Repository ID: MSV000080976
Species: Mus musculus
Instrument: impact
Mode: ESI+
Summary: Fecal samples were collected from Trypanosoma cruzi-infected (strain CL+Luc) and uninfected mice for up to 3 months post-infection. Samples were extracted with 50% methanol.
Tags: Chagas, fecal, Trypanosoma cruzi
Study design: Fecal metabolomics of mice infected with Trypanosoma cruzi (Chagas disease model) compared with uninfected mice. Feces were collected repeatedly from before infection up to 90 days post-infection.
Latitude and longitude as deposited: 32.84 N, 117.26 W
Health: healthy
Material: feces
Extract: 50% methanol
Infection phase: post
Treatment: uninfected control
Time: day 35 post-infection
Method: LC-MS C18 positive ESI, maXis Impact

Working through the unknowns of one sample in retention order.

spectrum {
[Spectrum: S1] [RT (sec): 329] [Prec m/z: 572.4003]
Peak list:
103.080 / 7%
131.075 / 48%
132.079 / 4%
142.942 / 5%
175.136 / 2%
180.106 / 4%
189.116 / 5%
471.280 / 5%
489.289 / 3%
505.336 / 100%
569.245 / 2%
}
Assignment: Composition C27H58NO11+; not identified further. Likely class: Organooxygen compounds. A better scan would help confirm this. Confidence 0.90.
Assigned peaks: 471.280: C21H43O11+; 505.336: C26H49O9+

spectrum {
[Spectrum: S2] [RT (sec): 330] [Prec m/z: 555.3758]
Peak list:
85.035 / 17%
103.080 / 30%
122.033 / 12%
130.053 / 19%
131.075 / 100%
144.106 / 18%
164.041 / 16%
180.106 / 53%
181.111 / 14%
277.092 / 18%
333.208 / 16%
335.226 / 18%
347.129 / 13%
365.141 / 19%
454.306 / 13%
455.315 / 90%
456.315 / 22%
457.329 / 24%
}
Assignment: Ion formula probably C27H55O11+. This ion alone may not settle the call. Much of the strong signal is not assigned to this ion.

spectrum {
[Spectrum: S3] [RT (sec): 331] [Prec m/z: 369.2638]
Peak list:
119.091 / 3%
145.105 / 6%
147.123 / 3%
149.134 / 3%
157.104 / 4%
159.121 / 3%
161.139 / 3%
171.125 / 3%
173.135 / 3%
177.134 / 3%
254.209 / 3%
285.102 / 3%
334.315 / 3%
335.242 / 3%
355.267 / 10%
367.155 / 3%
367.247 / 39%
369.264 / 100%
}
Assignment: Ion formula probably C21H37O5+. This ion alone may not settle the call.

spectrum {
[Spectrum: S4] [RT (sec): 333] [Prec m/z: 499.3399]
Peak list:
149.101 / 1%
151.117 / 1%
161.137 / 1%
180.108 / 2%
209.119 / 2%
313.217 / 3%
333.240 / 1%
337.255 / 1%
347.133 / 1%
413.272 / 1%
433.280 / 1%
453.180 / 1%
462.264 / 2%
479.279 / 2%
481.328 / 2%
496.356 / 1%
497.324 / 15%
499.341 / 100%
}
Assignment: Ion formula probably C29H48NaO5+. A better scan would help confirm this.

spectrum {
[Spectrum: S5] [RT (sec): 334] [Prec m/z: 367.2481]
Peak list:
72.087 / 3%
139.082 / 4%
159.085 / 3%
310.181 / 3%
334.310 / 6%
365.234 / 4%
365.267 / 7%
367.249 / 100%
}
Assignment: Ion formula probably C19H36NaO5+. This ion alone may not settle the call.

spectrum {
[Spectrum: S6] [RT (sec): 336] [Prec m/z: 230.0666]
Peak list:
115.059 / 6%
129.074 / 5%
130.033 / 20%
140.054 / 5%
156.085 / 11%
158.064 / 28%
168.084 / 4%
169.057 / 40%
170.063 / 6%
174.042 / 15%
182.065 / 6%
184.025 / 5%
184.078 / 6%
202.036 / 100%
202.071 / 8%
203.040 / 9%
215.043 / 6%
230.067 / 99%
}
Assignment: Neutral losses: C2H4 to 202.036. Tentative formulas, best first: C10H16NOS2+ 0.43.

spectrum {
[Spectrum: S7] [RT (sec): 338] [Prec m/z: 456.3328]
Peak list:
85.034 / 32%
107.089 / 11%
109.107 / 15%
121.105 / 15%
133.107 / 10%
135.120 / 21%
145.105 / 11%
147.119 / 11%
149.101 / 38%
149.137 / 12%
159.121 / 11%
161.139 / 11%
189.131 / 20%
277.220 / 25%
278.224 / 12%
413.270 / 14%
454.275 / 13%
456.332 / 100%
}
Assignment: Ion formula probably C25H46NO6+.

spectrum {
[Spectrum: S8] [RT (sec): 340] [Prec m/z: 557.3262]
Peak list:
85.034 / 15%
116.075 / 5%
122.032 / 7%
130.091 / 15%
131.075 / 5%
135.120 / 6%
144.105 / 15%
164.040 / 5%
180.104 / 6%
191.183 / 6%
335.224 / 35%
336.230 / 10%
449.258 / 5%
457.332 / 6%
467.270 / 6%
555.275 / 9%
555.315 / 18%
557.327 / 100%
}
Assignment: No confident match or formula.
